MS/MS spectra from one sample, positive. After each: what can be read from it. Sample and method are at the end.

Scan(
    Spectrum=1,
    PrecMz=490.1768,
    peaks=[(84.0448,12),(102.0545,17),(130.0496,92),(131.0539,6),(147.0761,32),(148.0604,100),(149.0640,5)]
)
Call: Reads as magnesium adduct ion (MgC17H30N4O11+). Estimated probability 0.56. RT 0.3 min.

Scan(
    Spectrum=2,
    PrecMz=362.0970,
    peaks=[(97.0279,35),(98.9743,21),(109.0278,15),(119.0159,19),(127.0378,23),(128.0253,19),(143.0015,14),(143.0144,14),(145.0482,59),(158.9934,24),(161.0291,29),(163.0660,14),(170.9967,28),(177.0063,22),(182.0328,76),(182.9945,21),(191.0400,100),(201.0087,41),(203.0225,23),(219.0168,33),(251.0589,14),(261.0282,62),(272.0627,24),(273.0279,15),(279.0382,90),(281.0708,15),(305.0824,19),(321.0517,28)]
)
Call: Mass differences fit C6H12O6 to 182.0328. RT 0.3 min.

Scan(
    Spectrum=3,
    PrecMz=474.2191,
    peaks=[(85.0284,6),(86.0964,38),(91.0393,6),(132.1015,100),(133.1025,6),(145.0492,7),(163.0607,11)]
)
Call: Low-mass fragments fit 91.0393 C3H7O3+, 86.0964 C5H12N+, 85.0284 C4H5O2+. Possible markers: 86.0964 (leucine or isoleucine immonium). RT 0.4 min.

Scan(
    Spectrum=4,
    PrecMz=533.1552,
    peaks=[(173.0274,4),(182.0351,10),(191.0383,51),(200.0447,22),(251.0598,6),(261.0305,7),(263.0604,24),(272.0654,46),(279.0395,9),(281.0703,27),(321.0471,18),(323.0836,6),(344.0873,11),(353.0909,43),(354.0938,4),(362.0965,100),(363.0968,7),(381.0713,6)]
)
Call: Mass differences fit C6H12O6 to 353.0909. Formula candidates: C20H29N4O11S+, score 0.14. RT 0.4 min.

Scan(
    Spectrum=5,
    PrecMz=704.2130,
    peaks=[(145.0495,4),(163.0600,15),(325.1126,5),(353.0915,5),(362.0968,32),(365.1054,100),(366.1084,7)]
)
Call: Formula candidates: C24H44NNaO19P+, score 0.25. RT 0.4 min.

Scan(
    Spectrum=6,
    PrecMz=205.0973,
    peaks=[(91.0557,9),(105.0255,7),(106.0640,13),(106.9518,6),(108.0561,6),(115.0555,21),(116.0618,9),(117.0555,16),(118.0662,100,"C8H8N+ (C3H5NO2 lost)"),(127.0507,6,"C5H7N2O2+ (C6H6 lost)"),(128.0614,10),(130.0638,15),(131.0772,6),(132.0821,55),(138.9704,7),(141.0520,7),(142.0653,31,"C10H8N+ (CH5NO2 lost)"),(143.0724,65,"C10H9N+•"),(144.0797,12),(145.0935,8),(146.0608,56,"C9H8NO+ (C2H5NO lost)"),(159.0533,8),(159.0915,26,"C10H11N2+ (CH2O2 lost)"),(167.9126,9),(170.0614,31),(171.0614,8),(188.0667,12),(203.0545,8)]
)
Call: Likely formula C11H12N2O2 ([M+H]+, ion C11H13N2O2+). This scan alone may not settle the call. Estimated probability 0.92. RT 0.9 min.
Candidates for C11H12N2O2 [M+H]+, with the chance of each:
  Tryptophan, NC(Cc1c[nH]c2ccccc12)C(=O)O: 30%
  none of these: 70%

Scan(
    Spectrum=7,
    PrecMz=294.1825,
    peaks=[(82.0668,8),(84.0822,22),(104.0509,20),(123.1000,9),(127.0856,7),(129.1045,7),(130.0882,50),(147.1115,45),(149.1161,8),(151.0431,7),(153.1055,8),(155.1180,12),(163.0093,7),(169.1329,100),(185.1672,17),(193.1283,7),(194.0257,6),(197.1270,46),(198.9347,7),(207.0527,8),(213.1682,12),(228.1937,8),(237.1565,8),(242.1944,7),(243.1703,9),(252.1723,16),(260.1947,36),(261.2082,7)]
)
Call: Mass differences fit H2S to 260.1947, C2H2O to 252.1723. RT 2.7 min.

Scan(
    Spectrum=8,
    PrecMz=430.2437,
    peaks=[(81.0676,6),(99.0526,9),(115.0374,11),(123.1171,9,"C9H15+"),(151.0116,7),(159.0658,50,"C7H11O4+"),(160.0697,7),(168.9407,5),(176.0919,5,"C7H14NO4+"),(216.1238,100,"C10H18NO4+"),(217.1217,12,"C14H17O2+"),(229.0756,5),(232.9361,6),(236.9503,5),(242.1459,8),(242.8649,5),(258.9905,5),(267.0518,5),(268.8552,5),(270.9916,5),(279.1417,6),(282.0896,6),(308.0008,7),(311.1285,4),(335.1787,5),(349.2325,5),(377.2164,5,"C18H33O8+ (C3H3N lost)"),(382.3893,6)]
)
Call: Tentative composition C21H36NO8+. This scan alone may not settle the call. Estimated probability 0.80. RT 3.4 min.

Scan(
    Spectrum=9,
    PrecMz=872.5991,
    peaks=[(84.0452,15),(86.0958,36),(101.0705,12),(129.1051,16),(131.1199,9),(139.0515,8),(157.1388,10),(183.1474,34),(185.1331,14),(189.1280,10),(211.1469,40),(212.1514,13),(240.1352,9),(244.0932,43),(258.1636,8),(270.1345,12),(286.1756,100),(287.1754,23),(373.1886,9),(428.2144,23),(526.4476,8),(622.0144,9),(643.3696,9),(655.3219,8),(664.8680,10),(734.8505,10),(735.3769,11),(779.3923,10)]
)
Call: Low-mass fragments fit 101.0705 C4H9N2O+, 86.0958 C5H12N+, 84.0452 C4H6NO+. Possible markers: 86.0958 (leucine or isoleucine immonium). RT 3.7 min.

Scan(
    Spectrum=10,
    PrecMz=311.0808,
    peaks=[(92.0501,9,"C6H6N+"),(108.0445,41,"C6H6NO+"),(141.0529,6),(154.0607,15,"C6H8N3O2+"),(155.0681,6),(156.0112,24,"C6H6NO2S+"),(156.0766,100,"C6H10N3O2+"),(157.0789,7),(173.0579,14,"C9H7N3O+•"),(218.0223,7,"C6H8N3O4S+ (C6H7N lost)"),(230.0804,7),(245.1034,13,"C12H13N4O2+ (H2O2S lost)"),(311.0808,13,"C12H15N4O4S+ (precursor)")]
)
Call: Likely Sulfadimethoxine, COc1cc(NS(=O)(=O)c2ccc(N)cc2)nc(OC)n1 (C12H14N4O4S, [M+H]+). Likely class: Benzene and substituted derivatives. Estimated probability 0.78. RT 3.9 min.
Candidates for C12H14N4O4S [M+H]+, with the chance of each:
  Sulfadimethoxine, COc1cc(NS(=O)(=O)c2ccc(N)cc2)nc(OC)n1: 78%
  sulphamoprine, COc1cc(OC)nc(NS(=O)(=O)c2ccc(N)cc2)n1: 9%
  Sulfadoxine, COc1ncnc(NS(=O)(=O)c2ccc(N)cc2)c1OC: 5%
  none of these: 8%

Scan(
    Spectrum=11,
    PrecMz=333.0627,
    peaks=[(105.0333,58,"C7H5O+"),(149.0613,100),(153.0190,6,"C7H5O4+"),(177.0419,5),(209.9447,7),(231.0592,6),(249.1261,9),(275.1535,6),(278.9453,7),(312.9811,7),(331.2128,10),(333.0623,62,"C12H14N4NaO4S+ (precursor)")]
)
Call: [M+Na]+ of C12H14N4O4S; best candidate, uncertain: Sulfadimethoxine, COc1cc(NS(=O)(=O)c2ccc(N)cc2)nc(OC)n1. This ion alone may not settle the call. Estimated probability 0.54. RT 3.9 min.

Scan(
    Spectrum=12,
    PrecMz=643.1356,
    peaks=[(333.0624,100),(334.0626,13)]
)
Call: Tentative composition C24H28N8NaO8S2+. Estimated probability 0.79. RT 3.9 min.

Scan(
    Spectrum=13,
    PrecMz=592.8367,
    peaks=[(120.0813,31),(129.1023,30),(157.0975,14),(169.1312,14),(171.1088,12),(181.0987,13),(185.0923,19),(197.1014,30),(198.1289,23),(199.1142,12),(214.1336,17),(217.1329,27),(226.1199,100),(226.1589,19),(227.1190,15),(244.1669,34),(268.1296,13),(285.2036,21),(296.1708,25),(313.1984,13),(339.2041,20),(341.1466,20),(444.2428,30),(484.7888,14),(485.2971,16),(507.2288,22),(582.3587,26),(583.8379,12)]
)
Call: Low-mass fragments fit 157.0975 C7H13N2O2+, 120.0813 C8H10N+. Possible markers: 120.0813 (phenylalanine immonium). RT 4.0 min.

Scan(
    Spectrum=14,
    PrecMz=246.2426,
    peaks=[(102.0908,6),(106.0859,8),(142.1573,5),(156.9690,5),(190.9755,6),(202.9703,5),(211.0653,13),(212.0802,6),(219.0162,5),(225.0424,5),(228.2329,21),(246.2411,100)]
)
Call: Mass differences fit H2O to 228.2329. Low-mass fragments fit 106.0859 C4H12NO2+. RT 4.6 min.

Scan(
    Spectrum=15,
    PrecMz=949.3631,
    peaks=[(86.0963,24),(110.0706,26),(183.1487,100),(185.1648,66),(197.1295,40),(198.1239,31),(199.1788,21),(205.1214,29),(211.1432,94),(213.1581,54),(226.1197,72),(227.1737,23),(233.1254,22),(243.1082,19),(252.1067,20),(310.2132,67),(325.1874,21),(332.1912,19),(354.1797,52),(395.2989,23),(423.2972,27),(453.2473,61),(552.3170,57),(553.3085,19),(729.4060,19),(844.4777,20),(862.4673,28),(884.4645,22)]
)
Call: Low-mass fragments fit 110.0706 C5H8N3+, 86.0963 C5H12N+. Possible markers: 110.0706 (histidine immonium), 86.0963 (leucine or isoleucine immonium). RT 4.6 min.

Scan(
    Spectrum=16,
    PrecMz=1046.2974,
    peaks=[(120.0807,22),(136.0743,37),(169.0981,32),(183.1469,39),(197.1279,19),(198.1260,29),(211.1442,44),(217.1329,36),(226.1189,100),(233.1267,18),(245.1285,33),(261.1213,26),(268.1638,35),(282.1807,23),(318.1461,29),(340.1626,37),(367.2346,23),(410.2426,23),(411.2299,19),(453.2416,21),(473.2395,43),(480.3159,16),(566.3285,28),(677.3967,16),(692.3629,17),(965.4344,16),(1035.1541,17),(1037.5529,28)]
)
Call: Low-mass fragments fit 120.0807 C8H10N+. Possible markers: 120.0807 (phenylalanine immonium). RT 4.7 min.

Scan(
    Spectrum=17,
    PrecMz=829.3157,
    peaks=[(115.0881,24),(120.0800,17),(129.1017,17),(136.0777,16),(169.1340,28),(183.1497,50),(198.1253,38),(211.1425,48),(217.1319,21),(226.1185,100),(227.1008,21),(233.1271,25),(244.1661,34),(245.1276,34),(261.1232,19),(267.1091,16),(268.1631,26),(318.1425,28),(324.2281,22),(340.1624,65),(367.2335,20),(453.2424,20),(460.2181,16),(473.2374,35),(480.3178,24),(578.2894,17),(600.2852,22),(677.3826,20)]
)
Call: Low-mass fragments fit 169.1340 C9H17N2O+, 120.0800 C8H10N+. Possible markers: 120.0800 (phenylalanine immonium). RT 4.9 min.

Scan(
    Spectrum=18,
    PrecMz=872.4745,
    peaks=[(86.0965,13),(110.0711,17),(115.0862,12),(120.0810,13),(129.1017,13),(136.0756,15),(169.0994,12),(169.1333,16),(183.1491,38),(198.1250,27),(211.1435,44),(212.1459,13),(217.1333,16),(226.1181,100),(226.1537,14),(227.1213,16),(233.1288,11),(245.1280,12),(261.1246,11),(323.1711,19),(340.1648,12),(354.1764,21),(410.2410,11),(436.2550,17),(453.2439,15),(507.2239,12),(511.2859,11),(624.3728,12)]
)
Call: Low-mass fragments fit 120.0810 C8H10N+, 115.0862 C5H11N2O+, 110.0711 C5H8N3+, 86.0965 C5H12N+. Possible markers: 110.0711 (histidine immonium). RT 5.0 min.

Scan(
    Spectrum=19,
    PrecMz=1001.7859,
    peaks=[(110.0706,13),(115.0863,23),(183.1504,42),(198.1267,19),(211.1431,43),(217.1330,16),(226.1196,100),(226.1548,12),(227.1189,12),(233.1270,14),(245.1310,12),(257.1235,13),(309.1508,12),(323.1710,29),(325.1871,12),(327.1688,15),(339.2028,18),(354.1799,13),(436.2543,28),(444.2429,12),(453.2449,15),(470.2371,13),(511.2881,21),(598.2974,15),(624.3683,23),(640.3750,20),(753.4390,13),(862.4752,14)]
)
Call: Low-mass fragments fit 115.0863 C5H11N2O+, 110.0706 C5H8N3+. RT 5.0 min.

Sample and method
Source: Homo sapiens
MS platform: maXis
Material: breast milk
Clinical group: healthy
Extract: methanol-water (4:1)
Method: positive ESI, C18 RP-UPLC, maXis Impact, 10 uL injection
